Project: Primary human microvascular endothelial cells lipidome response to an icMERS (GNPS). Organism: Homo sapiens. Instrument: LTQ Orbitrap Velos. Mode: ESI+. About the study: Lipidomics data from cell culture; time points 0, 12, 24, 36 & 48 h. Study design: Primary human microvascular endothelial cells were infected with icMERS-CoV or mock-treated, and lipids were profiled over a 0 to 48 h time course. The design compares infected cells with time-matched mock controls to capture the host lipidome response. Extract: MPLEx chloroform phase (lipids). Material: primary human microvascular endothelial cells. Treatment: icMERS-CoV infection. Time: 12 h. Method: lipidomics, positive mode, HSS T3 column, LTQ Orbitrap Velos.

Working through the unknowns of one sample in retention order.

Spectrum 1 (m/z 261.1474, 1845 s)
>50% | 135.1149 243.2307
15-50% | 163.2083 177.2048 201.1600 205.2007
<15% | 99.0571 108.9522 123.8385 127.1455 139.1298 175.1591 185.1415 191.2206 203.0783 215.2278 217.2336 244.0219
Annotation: Ion formula probably C16H21O3+. This scan alone may not settle the call. Much of the strong signal is not assigned to this ion.

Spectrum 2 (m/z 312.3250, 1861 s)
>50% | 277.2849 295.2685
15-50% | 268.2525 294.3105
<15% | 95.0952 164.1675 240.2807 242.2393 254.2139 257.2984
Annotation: Ion formula probably C20H42NO+.

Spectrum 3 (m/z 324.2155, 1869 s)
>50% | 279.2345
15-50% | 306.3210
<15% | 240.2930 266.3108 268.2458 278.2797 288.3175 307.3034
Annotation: Ion formula probably C18H30NO4+.

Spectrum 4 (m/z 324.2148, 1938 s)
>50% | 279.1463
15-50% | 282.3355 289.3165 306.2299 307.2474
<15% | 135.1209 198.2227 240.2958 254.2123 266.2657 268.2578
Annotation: Ion formula probably C18H30NO4+.

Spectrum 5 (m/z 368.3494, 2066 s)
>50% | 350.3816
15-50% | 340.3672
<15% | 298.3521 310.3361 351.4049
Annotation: Ion formula probably C23H46NO2+. Another ion of the same compound would help confirm this. Much of the strong signal is not assigned to this ion.

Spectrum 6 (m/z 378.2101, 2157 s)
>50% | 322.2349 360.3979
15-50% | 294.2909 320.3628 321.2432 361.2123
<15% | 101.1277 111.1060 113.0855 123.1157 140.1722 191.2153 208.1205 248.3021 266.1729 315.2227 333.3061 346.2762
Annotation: Small ions: 123.1157 C9H15+.

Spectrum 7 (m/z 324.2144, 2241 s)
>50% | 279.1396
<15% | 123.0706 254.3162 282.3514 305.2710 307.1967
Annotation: Ion formula probably C18H30NO4+. This scan alone may not settle the call.

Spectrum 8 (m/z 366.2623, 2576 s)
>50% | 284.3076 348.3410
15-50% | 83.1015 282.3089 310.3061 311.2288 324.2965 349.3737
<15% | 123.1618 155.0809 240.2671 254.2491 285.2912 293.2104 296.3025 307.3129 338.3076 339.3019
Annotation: Ion formula probably C21H36NO4+.

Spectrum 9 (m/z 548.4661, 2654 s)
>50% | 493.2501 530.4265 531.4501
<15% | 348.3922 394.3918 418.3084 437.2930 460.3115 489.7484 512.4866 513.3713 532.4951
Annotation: Ion formula probably C34H62NO4+. This scan alone may not settle the call. Much of the strong signal is not assigned to this ion.

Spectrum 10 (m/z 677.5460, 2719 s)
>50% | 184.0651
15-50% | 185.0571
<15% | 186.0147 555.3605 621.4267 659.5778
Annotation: Tentative formulas, best first: C38H78O7P+ (score 0.27, explains 69%).

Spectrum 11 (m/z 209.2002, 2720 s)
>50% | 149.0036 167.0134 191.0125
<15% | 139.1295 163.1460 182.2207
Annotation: Ion formula C13H25N2+; adduct and structure open. This scan alone may not settle the call. Much of the strong signal is not assigned to this ion.

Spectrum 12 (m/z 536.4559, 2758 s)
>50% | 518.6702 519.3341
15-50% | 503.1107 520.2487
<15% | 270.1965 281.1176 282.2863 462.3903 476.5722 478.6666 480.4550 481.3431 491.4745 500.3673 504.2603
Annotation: Reads as siloxane background ion. This scan alone may not settle the call. Estimated probability 0.93.

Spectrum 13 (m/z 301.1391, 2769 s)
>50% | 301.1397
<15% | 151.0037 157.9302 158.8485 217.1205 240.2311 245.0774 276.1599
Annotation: Likely formula C16H22O4 ([M+Na]+, ion C16H22NaO4+).

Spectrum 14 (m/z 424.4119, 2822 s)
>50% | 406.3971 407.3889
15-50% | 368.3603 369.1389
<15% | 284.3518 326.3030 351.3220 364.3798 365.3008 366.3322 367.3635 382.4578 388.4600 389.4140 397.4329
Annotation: Ion formula probably C27H54NO2+.

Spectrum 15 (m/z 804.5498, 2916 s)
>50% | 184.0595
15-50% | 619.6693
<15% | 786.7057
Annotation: Probably PC 38:7, C46H78NO8P, as [M+H]+. Estimated probability 0.79.
Assigned peaks: 184.0595 C8H10NO4+
